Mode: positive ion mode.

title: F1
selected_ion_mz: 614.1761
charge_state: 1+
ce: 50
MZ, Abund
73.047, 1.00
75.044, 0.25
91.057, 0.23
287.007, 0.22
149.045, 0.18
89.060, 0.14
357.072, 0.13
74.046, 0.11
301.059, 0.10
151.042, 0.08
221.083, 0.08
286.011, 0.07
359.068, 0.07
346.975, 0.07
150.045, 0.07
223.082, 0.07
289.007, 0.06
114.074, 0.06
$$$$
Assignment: Small ions: 89.060 C4H9O2+, 75.044 C3H7O2+. RT = 47 s

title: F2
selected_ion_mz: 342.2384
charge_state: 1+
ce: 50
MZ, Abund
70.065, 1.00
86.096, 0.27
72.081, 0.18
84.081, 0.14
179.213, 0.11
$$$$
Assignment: C17H32N3O4+; most likely C17H31N3O4 as [M+H]+. No structure assigned. (p = 0.79). RT = 278 s.
Candidates for C17H31N3O4 [M+H]+, with the chance of each: diprotin A, CCC(C)C(N)C(=O)N1CCCC1C(=O)NC(C(=O)O)C(C)CC: 0.10; Leu-Pro-Ile, CCC(C)C(NC(=O)C1CCCN1C(=O)C(N)CC(C)C)C(=O)O: 0.04; Pro-Leu-Ile, CCC(C)C(NC(=O)C(CC(C)C)NC(=O)C1CCCN1)C(=O)O: 0.03; other: 0.83
Peaks: m/z 70.065 C4H8N+; m/z 72.081 C4H10N+; m/z 84.081 C5H10N+; m/z 86.096 C5H12N+

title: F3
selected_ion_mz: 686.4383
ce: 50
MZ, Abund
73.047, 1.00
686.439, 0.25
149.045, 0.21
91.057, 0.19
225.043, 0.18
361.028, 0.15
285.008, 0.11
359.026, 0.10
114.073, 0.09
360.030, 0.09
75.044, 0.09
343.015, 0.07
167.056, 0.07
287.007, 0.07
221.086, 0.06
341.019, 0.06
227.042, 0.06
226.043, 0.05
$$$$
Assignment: Likely siloxane background ion. (p = 0.95) The spectrum may be mixed. RT = 43 s

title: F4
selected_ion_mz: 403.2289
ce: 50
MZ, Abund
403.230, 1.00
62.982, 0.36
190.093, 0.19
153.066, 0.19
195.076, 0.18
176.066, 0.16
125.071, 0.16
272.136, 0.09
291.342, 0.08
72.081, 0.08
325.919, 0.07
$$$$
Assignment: Small ions: 125.071 C6H9N2O+, 72.081 C4H10N+. RT = 530 s

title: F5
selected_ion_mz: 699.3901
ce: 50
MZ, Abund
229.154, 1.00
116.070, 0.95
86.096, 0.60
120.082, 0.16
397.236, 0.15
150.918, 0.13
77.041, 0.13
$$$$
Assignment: Small ions: 116.070 C5H10NO2+, 86.096 C5H12N+. Possible markers: 86.096 (leucine or isoleucine immonium). Ranked ion formulas (unconfirmed): C41H52FN4O5+ 0.22. RT = 182 s

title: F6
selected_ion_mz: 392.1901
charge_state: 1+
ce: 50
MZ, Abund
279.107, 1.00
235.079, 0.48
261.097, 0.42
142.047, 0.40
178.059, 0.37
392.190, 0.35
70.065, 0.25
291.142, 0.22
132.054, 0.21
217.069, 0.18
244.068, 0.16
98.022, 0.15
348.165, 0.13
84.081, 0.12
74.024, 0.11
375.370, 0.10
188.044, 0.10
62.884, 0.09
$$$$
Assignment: Tentatively CCC(C)C(NC(=O)C(Cc1cnc[nH]1)NC(=O)C(N)C(C)O)C(=O)O or a related isomer (C16H27N5O5, [M+Na]+). Likely class: Polypeptides. (p = 0.52). RT = 584 s.
Peaks: m/z 70.065 C4H8N+; m/z 74.024 C2H4NO2+; m/z 84.081 C5H10N+; m/z 98.022 C2H5NNaO2+; m/z 132.054 C5H7N3Na+; m/z 142.047 C4H9NNaO3+; m/z 178.059 C6H9N3NaO2+; m/z 188.044 C7H7N3NaO2+; m/z 217.069 C8H10N4NaO2+ (loss of C8H17NO3); m/z 235.079 C8H12N4NaO3+ (loss of C8H15NO2); m/z 261.097 C12H16NNaO4+•; m/z 279.107 C10H16N4NaO4+ (loss of C6H11NO); m/z 291.142 C12H20N4NaO3+ (loss of C4H7NO2); m/z 392.190 precursor

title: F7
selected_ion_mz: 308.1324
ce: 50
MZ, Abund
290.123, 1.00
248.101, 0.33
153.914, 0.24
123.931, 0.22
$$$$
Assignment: Ion formula C11H19N5NaO4+; adduct and structure open. This ion alone may not settle the call. RT = 567 s

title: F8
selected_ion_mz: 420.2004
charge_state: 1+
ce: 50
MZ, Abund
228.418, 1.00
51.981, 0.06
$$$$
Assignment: Ion formula C18H31KN5O4+; adduct and structure open. This ion alone may not settle the call. Much of the strong signal is not assigned to this ion. RT = 439 s

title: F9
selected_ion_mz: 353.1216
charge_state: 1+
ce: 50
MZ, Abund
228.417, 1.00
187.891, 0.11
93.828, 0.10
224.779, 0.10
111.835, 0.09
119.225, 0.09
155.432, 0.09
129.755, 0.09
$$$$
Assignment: Ion formula C13H22KN4O5+; adduct and structure open. This ion alone may not settle the call. Much of the strong signal is not assigned to this ion. RT = 546 s

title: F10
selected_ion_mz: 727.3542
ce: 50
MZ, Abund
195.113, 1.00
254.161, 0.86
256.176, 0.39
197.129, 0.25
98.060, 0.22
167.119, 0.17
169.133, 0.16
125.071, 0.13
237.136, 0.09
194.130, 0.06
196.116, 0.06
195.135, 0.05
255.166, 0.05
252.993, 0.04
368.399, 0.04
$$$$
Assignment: Small ions: 169.133 C9H17N2O+, 98.060 C5H8NO+. RT = 302 s

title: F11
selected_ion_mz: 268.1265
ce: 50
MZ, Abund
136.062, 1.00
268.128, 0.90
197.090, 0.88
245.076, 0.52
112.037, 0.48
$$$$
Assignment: Ion formula C10H19N3NaO4+; adduct and structure open. This ion alone may not settle the call. RT = 470 s

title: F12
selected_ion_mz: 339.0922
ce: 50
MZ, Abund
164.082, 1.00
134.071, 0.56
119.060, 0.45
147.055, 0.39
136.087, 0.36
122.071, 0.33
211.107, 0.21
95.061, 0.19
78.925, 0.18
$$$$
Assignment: Small ions: 136.087 C7H10N3+, 134.071 C7H8N3+, 119.060 C7H7N2+. The spectrum may be mixed. RT = 520 s

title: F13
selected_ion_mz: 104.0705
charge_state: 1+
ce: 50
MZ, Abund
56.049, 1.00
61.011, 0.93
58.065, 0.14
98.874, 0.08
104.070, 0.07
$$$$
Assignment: C4H10NO2+; most likely C4H9NO2 as [M+H]+. No structure assigned. (p = 0.85). RT = 99 s.
Candidates for C4H9NO2 [M+H]+, with the chance of each: (3-aminooxetan-3-yl)methanol, NC1(CO)COC1: 0.11; other: 0.89
Peaks: m/z 56.049 C3H6N+ (loss of CH4O2); m/z 58.065 C3H8N+ (loss of CH2O2); m/z 104.070 precursor

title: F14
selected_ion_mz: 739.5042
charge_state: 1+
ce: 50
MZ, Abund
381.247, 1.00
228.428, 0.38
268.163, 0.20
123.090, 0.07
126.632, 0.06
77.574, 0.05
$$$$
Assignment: C34H68N8NaO8+; most likely C17H34N4O4 as [2M+Na]+. No structure assigned. This ion alone may not settle the call. (p = 0.92). RT = 542 s.
Peaks: m/z 123.090 C5H12N2Na+; m/z 268.163 C11H23N3NaO3+; m/z 381.247 C17H34N4NaO4+

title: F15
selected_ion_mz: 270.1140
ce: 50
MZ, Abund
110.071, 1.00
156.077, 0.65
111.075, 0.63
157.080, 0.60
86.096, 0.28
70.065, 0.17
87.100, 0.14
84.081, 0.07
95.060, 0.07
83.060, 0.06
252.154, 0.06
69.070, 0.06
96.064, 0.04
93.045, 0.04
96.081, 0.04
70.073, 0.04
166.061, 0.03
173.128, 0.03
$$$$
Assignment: Small ions: 86.096 C5H12N+, 84.081 C5H10N+, 70.065 C4H8N+, 69.070 C5H9+. Possible markers: 86.096 (leucine or isoleucine immonium), 70.065 (proline immonium). The spectrum may be mixed. RT = 606 s

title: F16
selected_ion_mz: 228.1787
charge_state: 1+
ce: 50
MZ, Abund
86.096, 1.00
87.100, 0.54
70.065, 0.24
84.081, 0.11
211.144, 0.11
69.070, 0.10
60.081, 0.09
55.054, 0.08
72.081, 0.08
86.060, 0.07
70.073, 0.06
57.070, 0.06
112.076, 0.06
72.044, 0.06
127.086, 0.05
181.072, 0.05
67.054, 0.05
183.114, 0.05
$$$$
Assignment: Ion formula C12H23N2O2+; adduct and structure open. Likely class: Carboxylic acids and derivatives. The selected precursor is its M+1 isotope peak. (p = 0.97) The spectrum may be mixed. RT = 50 s

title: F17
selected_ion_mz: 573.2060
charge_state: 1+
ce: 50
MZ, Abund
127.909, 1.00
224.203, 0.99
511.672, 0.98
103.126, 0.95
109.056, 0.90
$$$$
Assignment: Ion formula C24H34KN6O8+; adduct and structure open. This ion alone may not settle the call. Much of the strong signal is not assigned to this ion. RT = 480 s

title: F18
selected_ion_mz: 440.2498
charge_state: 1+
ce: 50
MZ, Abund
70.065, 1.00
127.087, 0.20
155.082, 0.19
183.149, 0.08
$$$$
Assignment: Tentative composition C20H34N5O6+. (p = 0.56). RT = 333 s.
Peaks: m/z 70.065 C4H8N+; m/z 127.087 C6H11N2O+; m/z 183.149 C10H19N2O+

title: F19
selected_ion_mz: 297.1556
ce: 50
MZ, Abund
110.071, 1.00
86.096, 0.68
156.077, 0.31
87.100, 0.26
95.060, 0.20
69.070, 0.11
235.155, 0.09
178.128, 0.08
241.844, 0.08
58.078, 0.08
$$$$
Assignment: Ranked ion formulas (unconfirmed): C13H21N4O4+ 0.75. Top candidate: [M+H]+ of C13H20N4O4. Assuming C13H21N4O4+: peaks explained: 235.155 C12H19N4O+, 156.077 C6H10N3O2+, 110.071 C5H8N3+, 95.060 C5H7N2+, 86.096 C5H12N+, 69.070 C5H9+. The spectrum may be mixed. RT = 342 s

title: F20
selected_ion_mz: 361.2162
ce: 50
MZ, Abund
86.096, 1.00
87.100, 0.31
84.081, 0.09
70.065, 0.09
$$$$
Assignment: C16H30N3O6+; most likely C16H29N3O6 as [M+H]+. No structure assigned. The selected precursor is its M+1 isotope peak. (p = 0.93). RT = 316 s

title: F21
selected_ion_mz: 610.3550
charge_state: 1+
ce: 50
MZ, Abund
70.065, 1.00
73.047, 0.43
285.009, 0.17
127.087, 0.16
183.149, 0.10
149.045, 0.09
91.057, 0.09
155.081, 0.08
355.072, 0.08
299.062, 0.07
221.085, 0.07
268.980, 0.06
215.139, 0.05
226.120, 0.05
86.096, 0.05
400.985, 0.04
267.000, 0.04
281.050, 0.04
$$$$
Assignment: C28H48N7O8+; most likely C28H47N7O8 as [M+H]+. No structure assigned. A better scan would help confirm this. (p = 0.91). RT = 52 s.
Peaks: m/z 70.065 C4H8N+; m/z 86.096 C5H12N+; m/z 127.087 C6H11N2O+; m/z 155.081 C7H11N2O2+; m/z 183.149 C10H19N2O+; m/z 215.139 C10H19N2O3+; m/z 285.009 C8H5N4O8+; m/z 299.062 C10H11N4O7+

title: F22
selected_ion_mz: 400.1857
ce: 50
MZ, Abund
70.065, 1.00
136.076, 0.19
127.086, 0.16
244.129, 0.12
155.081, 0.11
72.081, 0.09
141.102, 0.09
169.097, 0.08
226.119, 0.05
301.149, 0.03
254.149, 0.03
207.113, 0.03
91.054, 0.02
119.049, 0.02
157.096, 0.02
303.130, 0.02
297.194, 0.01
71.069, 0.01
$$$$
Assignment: Small ions: 169.097 C8H13N2O2+, 155.081 C7H11N2O2+, 141.102 C7H13N2O+, 136.076 C8H10NO+, 127.086 C6H11N2O+, 72.081 C4H10N+, 70.065 C4H8N+. Possible markers: 136.076 (tyrosine immonium), 70.065 (proline immonium). The spectrum may be mixed. RT = 369 s

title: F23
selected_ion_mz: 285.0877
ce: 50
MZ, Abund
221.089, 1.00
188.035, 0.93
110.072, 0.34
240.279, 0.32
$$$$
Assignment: Tentative composition C10H18N2NaO4S+. (p = 0.52). RT = 582 s.
Peaks: m/z 188.035 C5H11NNaO3S+ (loss of C5H7NO); m/z 221.089 C9H14N2NaO3+ (loss of CH4OS)

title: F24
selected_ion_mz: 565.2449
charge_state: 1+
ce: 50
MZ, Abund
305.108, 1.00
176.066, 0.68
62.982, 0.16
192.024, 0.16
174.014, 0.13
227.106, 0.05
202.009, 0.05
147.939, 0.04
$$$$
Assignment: Ranked ion formulas (unconfirmed): C23H42N4O8PS+ 0.61. Top candidate: [M+H]+ of C23H41N4O8PS. RT = 536 s

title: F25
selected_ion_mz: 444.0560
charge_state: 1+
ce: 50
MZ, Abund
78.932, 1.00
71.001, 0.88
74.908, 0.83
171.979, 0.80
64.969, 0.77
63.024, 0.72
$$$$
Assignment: Likely inorganic or metal-containing ion. (p = 0.65). RT = 484 s

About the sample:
Sample origin: Escherichia coli
Mass spectrometer: Thermo Orbitrap Exploris 240
Dose: 4x MIC
Time: 4 h
Material: culture supernatant
Strain: clinical isolate
Project: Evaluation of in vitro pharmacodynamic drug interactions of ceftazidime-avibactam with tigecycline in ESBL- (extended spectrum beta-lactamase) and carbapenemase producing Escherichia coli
